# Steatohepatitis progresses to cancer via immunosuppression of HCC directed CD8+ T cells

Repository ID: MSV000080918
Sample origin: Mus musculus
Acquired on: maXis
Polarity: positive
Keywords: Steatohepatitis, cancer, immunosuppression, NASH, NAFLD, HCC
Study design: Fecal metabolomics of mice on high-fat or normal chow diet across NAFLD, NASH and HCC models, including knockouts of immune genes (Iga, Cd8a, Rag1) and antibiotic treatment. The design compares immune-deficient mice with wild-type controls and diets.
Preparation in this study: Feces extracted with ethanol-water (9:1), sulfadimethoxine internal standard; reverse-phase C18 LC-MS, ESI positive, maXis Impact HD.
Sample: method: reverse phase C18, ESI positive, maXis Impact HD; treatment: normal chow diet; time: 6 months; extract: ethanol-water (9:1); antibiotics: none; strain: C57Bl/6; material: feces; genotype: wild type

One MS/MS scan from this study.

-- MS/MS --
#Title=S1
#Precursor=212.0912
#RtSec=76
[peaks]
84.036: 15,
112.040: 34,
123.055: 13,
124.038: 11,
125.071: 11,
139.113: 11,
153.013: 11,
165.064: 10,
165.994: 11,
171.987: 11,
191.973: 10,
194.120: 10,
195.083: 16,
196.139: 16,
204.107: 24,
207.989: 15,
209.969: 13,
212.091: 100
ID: Ion formula probably C10H14NO4+.
